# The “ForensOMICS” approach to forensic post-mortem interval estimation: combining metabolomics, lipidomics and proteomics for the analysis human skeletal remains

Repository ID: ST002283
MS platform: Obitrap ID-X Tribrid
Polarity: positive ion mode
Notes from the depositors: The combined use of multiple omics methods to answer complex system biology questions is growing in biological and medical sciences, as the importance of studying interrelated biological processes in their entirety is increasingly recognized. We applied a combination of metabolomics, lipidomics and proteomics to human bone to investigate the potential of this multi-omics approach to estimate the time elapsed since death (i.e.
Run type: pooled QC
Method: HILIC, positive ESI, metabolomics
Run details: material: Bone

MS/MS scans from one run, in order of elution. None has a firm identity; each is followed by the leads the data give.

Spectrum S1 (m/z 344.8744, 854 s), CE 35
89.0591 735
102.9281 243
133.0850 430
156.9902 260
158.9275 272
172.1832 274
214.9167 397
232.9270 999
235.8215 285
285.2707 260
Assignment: Likely inorganic or metal-containing ion. A better scan would help confirm this. Confidence 0.78. The spectrum may be mixed.

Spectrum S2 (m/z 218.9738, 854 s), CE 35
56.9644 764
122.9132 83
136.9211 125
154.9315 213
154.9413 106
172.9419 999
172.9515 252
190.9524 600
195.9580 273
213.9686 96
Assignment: Likely inorganic or metal-containing ion. Confidence 0.80.

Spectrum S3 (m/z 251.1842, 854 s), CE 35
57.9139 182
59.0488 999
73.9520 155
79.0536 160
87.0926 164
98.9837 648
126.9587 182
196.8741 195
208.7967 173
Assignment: Ion formula C12H27O5+; adduct and structure open. A better scan would help confirm this. Some main peaks are unassigned, so the spectrum may be mixed. The spectrum may be mixed.

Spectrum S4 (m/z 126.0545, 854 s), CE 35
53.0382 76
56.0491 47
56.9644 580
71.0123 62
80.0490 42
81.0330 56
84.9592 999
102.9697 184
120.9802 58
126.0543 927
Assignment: Assigned ions: 81.0330 C5H5O+, 71.0123 C3H3O2+, 56.0491 C3H6N+, 53.0382 C4H5+. Ion formula C6H8NO2+; adduct and structure open. Some main peaks are unassigned, so the spectrum may be mixed. The spectrum may be mixed.

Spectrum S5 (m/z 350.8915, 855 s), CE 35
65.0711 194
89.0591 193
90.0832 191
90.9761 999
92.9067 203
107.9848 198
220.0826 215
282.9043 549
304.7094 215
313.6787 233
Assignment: Likely inorganic or metal-containing ion. Confidence 0.65.

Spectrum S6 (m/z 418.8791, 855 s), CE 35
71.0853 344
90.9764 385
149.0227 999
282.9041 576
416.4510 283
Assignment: Likely inorganic or metal-containing ion. A better scan would help confirm this. Confidence 0.78. The spectrum may be mixed.

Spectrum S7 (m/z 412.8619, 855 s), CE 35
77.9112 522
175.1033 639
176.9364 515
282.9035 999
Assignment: Likely inorganic or metal-containing ion. Confidence 0.65.

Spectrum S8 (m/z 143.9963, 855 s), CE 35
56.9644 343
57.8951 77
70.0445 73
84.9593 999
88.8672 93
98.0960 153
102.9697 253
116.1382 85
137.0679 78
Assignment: Likely inorganic or metal-containing ion. Confidence 0.80.

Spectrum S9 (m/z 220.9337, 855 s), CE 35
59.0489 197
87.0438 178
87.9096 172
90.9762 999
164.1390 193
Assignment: Not annotated.

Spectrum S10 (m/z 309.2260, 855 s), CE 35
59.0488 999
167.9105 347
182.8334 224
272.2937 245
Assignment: [M+H]+ of C15H32O6, probably PPG (5), CC(O)COC(C)COC(C)COC(C)COC(C)CO. A better scan would help confirm this. Confidence 0.77.
Ranked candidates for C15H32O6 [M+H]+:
- PPG (5), CC(O)COC(C)COC(C)COC(C)COC(C)CO, p=0.77
- CC(O)COC(C)COCC(C)OCC(C)OCC(C)O, p=0.03
- none of these, p=0.20

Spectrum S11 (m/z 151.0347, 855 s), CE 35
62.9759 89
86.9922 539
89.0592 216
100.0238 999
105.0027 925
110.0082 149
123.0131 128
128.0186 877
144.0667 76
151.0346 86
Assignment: Probably not a sample metabolite as such: magnesium adduct ion, MgC5H7N2O2+. Confidence 0.79. The spectrum may be mixed.

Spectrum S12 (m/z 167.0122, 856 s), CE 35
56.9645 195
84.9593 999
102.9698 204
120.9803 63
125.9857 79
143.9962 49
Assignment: Likely inorganic or metal-containing ion. Confidence 0.80.

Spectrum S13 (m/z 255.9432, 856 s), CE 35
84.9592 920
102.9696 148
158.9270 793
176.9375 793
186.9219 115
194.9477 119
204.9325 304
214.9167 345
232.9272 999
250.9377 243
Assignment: Likely inorganic or metal-containing ion. Confidence 0.80.

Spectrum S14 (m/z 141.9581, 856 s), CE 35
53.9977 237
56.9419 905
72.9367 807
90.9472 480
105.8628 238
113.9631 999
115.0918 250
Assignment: Likely inorganic or metal-containing ion. Confidence 0.80.

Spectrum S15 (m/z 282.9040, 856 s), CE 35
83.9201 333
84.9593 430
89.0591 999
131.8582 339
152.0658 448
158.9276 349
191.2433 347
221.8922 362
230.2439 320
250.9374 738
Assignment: Likely inorganic or metal-containing ion. A better scan would help confirm this. Confidence 0.78.

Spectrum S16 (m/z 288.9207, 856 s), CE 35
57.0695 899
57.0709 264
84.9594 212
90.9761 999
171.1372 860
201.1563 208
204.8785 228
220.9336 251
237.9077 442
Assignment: Unknown. The spectrum may be mixed.

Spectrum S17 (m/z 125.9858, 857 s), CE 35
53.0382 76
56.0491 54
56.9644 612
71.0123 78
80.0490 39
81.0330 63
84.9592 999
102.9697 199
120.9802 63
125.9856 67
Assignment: Probably not a sample metabolite as such: calcium adduct ion, CaC3H4NO2+. Confidence 0.65.

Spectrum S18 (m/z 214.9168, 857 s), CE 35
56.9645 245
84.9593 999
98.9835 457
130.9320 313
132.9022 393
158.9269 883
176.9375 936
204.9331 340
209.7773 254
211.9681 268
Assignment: Likely inorganic or metal-containing ion. Confidence 0.80.

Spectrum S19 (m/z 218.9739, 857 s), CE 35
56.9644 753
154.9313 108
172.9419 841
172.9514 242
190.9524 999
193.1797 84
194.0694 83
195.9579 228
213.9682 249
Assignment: Likely inorganic or metal-containing ion. Confidence 0.80.

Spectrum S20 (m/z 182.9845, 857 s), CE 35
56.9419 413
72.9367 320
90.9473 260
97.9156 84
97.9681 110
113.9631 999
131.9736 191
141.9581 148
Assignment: Likely inorganic or metal-containing ion. Confidence 0.80.

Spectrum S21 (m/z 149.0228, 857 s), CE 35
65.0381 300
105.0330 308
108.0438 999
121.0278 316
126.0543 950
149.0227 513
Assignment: Precursor loses CO to 121.0278, CO2 to 105.0330. Ion formula C8H5O3+; adduct and structure open. The spectrum may be mixed.

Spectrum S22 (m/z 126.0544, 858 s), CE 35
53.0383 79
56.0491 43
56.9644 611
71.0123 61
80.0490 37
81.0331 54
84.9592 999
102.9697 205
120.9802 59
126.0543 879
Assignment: Peaks explained: 81.0331 C5H5O+, 71.0123 C3H3O2+, 53.0383 C4H5+. Ion formula C6H8NO2+; adduct and structure open. Some main peaks are unassigned, so the spectrum may be mixed. The spectrum may be mixed.

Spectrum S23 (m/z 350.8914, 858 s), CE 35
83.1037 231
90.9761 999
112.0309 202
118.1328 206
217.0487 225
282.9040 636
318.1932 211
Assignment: Likely inorganic or metal-containing ion. A better scan would help confirm this. Confidence 0.78.

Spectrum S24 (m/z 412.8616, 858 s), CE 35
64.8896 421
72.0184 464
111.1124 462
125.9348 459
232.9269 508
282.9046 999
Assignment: Likely inorganic or metal-containing ion. Confidence 0.65.

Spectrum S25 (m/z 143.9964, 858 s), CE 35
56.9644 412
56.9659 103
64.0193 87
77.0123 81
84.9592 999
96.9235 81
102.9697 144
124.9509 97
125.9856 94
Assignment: Likely inorganic or metal-containing ion. Confidence 0.80.

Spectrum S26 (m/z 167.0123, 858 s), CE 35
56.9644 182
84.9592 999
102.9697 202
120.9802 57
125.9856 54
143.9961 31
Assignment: Likely inorganic or metal-containing ion. Confidence 0.80.

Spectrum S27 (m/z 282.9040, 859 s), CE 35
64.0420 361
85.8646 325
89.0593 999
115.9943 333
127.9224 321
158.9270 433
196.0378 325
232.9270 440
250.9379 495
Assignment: Likely inorganic or metal-containing ion. A better scan would help confirm this. Confidence 0.78.

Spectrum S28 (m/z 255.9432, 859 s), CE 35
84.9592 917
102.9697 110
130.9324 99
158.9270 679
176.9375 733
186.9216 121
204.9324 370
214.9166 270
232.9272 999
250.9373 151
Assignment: Likely inorganic or metal-containing ion. Confidence 0.80.

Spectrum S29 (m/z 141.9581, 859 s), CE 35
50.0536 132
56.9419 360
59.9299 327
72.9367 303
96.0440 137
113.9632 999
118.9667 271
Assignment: Likely inorganic or metal-containing ion. Confidence 0.80.

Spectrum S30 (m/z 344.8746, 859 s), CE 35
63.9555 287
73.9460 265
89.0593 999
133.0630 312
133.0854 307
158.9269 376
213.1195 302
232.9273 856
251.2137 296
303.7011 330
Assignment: Likely inorganic or metal-containing ion. A better scan would help confirm this. Confidence 0.78. The spectrum may be mixed.
